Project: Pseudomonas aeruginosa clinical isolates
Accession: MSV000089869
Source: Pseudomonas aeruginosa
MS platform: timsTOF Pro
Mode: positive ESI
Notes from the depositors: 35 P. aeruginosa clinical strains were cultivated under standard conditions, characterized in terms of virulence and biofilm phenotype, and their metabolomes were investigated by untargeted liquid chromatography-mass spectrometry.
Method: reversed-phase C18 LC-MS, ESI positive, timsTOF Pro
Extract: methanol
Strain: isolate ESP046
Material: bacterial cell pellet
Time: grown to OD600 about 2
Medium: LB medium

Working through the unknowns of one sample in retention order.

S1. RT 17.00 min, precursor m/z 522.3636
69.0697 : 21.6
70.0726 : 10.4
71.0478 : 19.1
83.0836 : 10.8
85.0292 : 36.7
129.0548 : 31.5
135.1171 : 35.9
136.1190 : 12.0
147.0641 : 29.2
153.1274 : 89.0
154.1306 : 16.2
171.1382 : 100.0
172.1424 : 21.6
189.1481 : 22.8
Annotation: Tentatively Rha-C10-C10, CCCCCCCC(CC(=O)O)OC(=O)CC(CCCCCCC)OC1OC(C)C(O)C(O)C1O or a related isomer (C26H48O9, [M+NH4]+). (p = 0.51).
Peak formulas, by exact mass: 69.0697 C5H9+; 85.0292 C4H5O2+; 129.0548 C6H9O3+; 135.1171 C10H15+; 153.1274 C10H17O+; 171.1382 C10H19O2+; 189.1481 C10H21O3+
Structure candidates for C26H48O9 [M+NH4]+, most likely first: Rha-C10-C10, CCCCCCCC(CC(=O)O)OC(=O)CC(CCCCCCC)OC1OC(C)C(O)C(O)C1O, p=51%; something else, p=49%

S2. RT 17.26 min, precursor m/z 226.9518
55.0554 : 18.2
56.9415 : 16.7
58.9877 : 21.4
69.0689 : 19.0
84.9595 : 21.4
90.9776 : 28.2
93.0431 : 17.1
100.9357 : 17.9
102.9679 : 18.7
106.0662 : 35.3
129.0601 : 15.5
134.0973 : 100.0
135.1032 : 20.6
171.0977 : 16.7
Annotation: Unknown.

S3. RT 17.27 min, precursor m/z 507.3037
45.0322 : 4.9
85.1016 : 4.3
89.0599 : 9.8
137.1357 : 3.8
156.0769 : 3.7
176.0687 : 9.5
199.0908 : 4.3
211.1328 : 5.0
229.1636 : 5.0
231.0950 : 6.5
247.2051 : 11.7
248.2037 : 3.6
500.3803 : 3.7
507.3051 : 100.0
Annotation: Fragments with one fitting formula: 156.0769 C6H10N3O2+, 89.0599 C4H9O2+, 85.1016 C6H13+.

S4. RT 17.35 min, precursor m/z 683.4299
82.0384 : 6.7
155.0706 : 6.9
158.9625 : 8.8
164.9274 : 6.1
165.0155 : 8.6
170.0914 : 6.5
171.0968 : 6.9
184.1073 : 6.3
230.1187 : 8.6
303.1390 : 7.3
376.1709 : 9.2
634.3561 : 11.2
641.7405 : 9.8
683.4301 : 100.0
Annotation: Fragments with one fitting formula: 155.0706 C8H11O3+.

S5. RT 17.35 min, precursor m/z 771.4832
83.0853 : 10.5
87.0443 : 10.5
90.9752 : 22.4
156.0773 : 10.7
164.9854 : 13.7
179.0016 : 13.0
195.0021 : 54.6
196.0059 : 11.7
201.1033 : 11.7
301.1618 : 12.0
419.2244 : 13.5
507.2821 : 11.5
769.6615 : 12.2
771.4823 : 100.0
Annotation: Fragments with one fitting formula: 87.0443 C4H7O2+, 83.0853 C6H11+.

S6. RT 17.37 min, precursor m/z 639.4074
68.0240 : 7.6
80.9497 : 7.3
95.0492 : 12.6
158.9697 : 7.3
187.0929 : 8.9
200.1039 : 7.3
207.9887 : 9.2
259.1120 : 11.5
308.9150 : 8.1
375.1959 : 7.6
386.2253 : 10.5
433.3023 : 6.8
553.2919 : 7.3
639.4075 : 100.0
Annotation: Ion formula probably C33H60NaO10+. This scan alone may not settle the call.

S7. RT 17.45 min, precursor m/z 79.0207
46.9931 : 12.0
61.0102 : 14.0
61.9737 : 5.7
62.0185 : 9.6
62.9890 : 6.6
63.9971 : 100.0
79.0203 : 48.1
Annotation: [M+H]+ of C2H6OS, probably Dimethyl sulfoxide, C[S+](C)[O-]. (p = 0.78).
Peak formulas, by exact mass: 61.0102 C2H5S+; 62.9890 CH3OS+; 79.0203 C2H7OS+ precursor
Structure candidates for C2H6OS [M+H]+, most likely first: Dimethyl sulfoxide, C[S+](C)[O-], p=78%; something else, p=22%

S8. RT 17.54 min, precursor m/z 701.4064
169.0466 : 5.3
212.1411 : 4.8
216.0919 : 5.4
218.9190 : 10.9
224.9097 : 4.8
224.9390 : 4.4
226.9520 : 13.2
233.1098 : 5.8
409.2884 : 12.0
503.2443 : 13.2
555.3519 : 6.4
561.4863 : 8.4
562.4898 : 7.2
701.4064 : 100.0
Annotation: Ion formula probably C34H62NaO13+. Another ion of the same compound would help confirm this.

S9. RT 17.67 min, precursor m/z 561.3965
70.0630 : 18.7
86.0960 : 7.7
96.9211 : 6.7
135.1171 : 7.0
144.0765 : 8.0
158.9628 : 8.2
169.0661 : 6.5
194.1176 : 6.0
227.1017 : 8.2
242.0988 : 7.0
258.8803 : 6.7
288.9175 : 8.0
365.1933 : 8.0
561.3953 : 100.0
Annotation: Fragments with one fitting formula: 144.0765 C5H10N3O2+, 135.1171 C10H15+, 86.0960 C5H12N+.

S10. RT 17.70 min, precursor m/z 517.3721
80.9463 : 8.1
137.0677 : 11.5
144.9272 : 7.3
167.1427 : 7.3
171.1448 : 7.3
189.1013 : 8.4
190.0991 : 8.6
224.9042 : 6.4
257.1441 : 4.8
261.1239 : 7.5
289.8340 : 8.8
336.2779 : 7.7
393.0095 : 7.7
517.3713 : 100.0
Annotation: Ion formula probably C28H53O8+. This scan alone may not settle the call.

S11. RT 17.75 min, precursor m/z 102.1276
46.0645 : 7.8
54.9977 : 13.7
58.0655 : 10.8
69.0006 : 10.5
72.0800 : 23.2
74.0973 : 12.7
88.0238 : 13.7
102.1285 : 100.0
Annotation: [M+H]+ of C6H15N; best candidate, uncertain: Triethylamine, CCN(CC)CC. Likely class: Organonitrogen compounds. This scan alone may not settle the call. (p = 0.54).
Peak formulas, by exact mass: 46.0645 C2H8N+; 58.0655 C3H8N+; 72.0800 C4H10N+; 74.0973 C4H12N+; 102.1285 C6H16N+ precursor
Structure candidates for C6H15N [M+H]+, most likely first: Triethylamine, CCN(CC)CC, p=54%; hexylamine, CCCCCCN, p=9%; something else, p=37%

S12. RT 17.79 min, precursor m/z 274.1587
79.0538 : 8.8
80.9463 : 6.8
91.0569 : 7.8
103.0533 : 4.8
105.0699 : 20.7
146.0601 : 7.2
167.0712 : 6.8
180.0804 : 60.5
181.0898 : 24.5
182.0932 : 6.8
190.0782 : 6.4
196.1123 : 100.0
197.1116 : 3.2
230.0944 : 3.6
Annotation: [M+H]+ of C20H19N; best candidate, uncertain: N-phenyl-2-(1-phenylethyl)aniline, CC(c1ccccc1)c1ccccc1Nc1ccccc1. Likely class: Benzene and substituted derivatives. (p = 0.67).
Peak formulas, by exact mass: 79.0538 C6H7+; 105.0699 C8H9+; 180.0804 C13H10N+; 196.1123 C14H14N+
Structure candidates for C20H19N [M+H]+, most likely first: N-phenyl-2-(1-phenylethyl)aniline, CC(c1ccccc1)c1ccccc1Nc1ccccc1, p=67%; something else, p=33%

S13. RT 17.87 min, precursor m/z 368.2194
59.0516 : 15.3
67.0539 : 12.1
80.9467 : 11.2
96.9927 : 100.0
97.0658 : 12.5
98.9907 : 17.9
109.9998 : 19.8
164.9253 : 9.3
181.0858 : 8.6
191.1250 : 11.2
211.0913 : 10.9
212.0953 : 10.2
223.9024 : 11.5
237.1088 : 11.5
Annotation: Fragments with one fitting formula: 67.0539 C5H7+.

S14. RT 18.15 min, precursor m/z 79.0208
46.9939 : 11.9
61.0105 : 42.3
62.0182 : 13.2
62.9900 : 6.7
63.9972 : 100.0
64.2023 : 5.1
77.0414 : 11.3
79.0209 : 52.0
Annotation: [M+H]+ of C2H6OS, probably Dimethyl sulfoxide, C[S+](C)[O-]. (p = 0.78).
Peak formulas, by exact mass: 61.0105 C2H5S+; 62.9900 CH3OS+; 79.0209 C2H7OS+ precursor
Structure candidates for C2H6OS [M+H]+, most likely first: Dimethyl sulfoxide, C[S+](C)[O-], p=78%; something else, p=22%

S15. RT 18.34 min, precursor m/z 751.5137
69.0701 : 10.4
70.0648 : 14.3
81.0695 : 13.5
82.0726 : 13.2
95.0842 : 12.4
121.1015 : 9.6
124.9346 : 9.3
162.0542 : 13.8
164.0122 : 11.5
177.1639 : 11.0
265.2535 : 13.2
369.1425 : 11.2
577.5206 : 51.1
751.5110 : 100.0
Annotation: Fragments with one fitting formula: 121.1015 C9H13+, 81.0695 C6H9+, 70.0648 C4H8N+, 69.0701 C5H9+.
